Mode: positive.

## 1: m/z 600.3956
strong (>30%): 131.0705 [C6H11O3+] 145.0862 [C7H13O3+]
medium (5-30%): 87.0443 [C4H7O2+] 89.0599 [C4H9O2+] 133.0861
weak (<5%): 117.0548 117.0910 [C6H13O2+] 203.1280
-> Likely formula C28H54O12 ([M+NH4]+, ion C28H58NO12+). (p = 0.84). It comes off at 10.1 min.

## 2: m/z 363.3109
strong (>30%): 89.0599 133.0861
medium (5-30%): 85.1014 [C6H13+] 97.1013 [C7H13+] 107.0704 [C4H11O3+] 151.0967 [C6H15O4+] 177.1125 195.1230 [C8H19O5+] 363.3111 [C20H43O5+ precursor]
weak (<5%): 83.0858 [C6H11+] 95.0857 107.0856 109.1013 111.1170 117.0547 125.0962
-> Tentatively 3,6,9,12-Tetraoxatetracosan-1-ol, CCCCCCCCCCCCOCCOCCOCCOCCO or a related isomer (C20H42O5, [M+H]+). (p = 0.58). It comes off at 10.1 min.
Ranked candidates for C20H42O5 [M+H]+: 3,6,9,12-Tetraoxatetracosan-1-ol, CCCCCCCCCCCCOCCOCCOCCOCCO 0.30 | 2-[2-[2-[2-(3-methylundecoxy)ethoxy]ethoxy]ethoxy]ethanol, CCCCCCCCC(C)CCOCCOCCOCCOCCO 0.03 | none of these 0.67

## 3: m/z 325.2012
strong (>30%): 209.1174 [C12H17O3+] 237.1123 [C13H17O4+]
medium (5-30%): 111.0441 [C6H7O2+] 153.0547 [C8H9O3+] 181.0496 [C9H9O4+] 191.1067 [C12H15O2+] 269.1385 [C14H21O5+] 293.1755 [C17H25O4+]
weak (<5%): 115.0390 219.1017 325.2028 [C18H29O5+ precursor]
-> Likely formula C18H28O5 ([M+H]+, ion C18H29O5+). (p = 0.84). It comes off at 10.1 min.

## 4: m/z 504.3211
strong (>30%): 89.0598 [C4H9O2+] 113.0598 [C6H9O2+] 133.0860 239.1492 [C10H23O6+] 407.3372 [C22H47O6+]
medium (5-30%): 85.1013 [C6H13+] 177.1123 [C8H17O4+] 257.2477 [C16H33O2+] 322.2380 [C19H32NO3+] 417.1395 440.1555
weak (<5%): 97.1013 151.0966 [C6H15O4+] 195.1229 301.2744 435.1498
-> Likely C12-alkyl-5-ethoxy-sulfate, CCCCCCCCCCCCOCCOCCOCCOCCOCCOS(=O)(=O)O or a close isomer (C22H46O9S, [M+NH4]+). (p = 0.73). It comes off at 10.1 min.
Ranked candidates for C22H46O9S [M+NH4]+: C12-alkyl-5-ethoxy-sulfate, CCCCCCCCCCCCOCCOCCOCCOCCOCCOS(=O)(=O)O 0.73 | none of these 0.27

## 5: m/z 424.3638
strong (>30%): 89.0599 133.0861
medium (5-30%): 85.1014 [C6H13+] 88.0759 106.0864 177.1124 239.1493 [C10H23O6+] 407.3373 [C22H47O6+]
weak (<5%): 90.0632 97.1013 107.0704 151.0968 [C6H15O4+] 195.1229 257.2479 321.2986
-> Likely Laureth-5, CCCCCCCCCCCCOCCOCCOCCOCCOCCO or a close isomer (C22H46O6, [M+NH4]+). (p = 0.81). It comes off at 10.1 min.
Ranked candidates for C22H46O6 [M+NH4]+: Laureth-5, CCCCCCCCCCCCOCCOCCOCCOCCOCCO 0.81 | none of these 0.19

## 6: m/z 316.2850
strong (>30%): 88.0757 [C4H10NO+] 255.2319 [C16H31O2+] 316.2847 [C18H38NO3+ precursor]
medium (5-30%): 106.0862 [C4H12NO2+]
-> Likely N,N-bis(2-hydroxyethyl)tetradecanamide, CCCCCCCCCCCCCC(=O)N(CCO)CCO or a close isomer (C18H37NO3, [M+H]+). Likely class: Fatty Acyls. (p = 0.72). It comes off at 10.2 min.
Ranked candidates for C18H37NO3 [M+H]+: N,N-bis(2-hydroxyethyl)tetradecanamide, CCCCCCCCCCCCCC(=O)N(CCO)CCO 0.72 | none of these 0.28

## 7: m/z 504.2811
strong (>30%): 89.0599 [C4H9O2+] 113.0599 [C6H9O2+] 133.0862 239.1494 [C10H23O6+] 407.3376
medium (5-30%): 85.1014 [C6H13+] 151.0968 [C6H15O4+] 177.1125 [C8H17O4+] 257.2480 [C16H33O2+] 322.2382 [C19H32NO3+] 417.1397 435.1511 440.1562
weak (<5%): 97.1013 111.1171 195.1231 301.2745 397.1139 458.1666 463.1717
-> Best ion formula, uncertain: C24H42NO10+. (p = 0.54). It comes off at 10.2 min.

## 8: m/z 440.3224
strong (>30%): 89.0599 [C4H9O2+] 117.0548 [C5H9O3+]
medium (5-30%): 85.1014 [C6H13+] 133.0861 161.0811 [C7H13O4+] 177.1125 [C8H17O4+] 201.1850 [C12H25O2+] 283.1757 [C12H27O7+] 311.1708 [C13H27O8+] 423.3360 440.3270 [C21H46NO8+ precursor]
weak (<5%): 87.0443 103.0755 117.0911
-> Tentatively CCCCCCCCOCCOCCOCCOCCOCCOCC(=O)OC or a related isomer (C21H42O8, [M+NH4]+). (p = 0.51). It comes off at 10.2 min.
Ranked candidates for C21H42O8 [M+NH4]+: CCCCCCCCOCCOCCOCCOCCOCCOCC(=O)OC 0.34 | none of these 0.66

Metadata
Source given for the study: environmental samples
Instrument: Q Exactive
Study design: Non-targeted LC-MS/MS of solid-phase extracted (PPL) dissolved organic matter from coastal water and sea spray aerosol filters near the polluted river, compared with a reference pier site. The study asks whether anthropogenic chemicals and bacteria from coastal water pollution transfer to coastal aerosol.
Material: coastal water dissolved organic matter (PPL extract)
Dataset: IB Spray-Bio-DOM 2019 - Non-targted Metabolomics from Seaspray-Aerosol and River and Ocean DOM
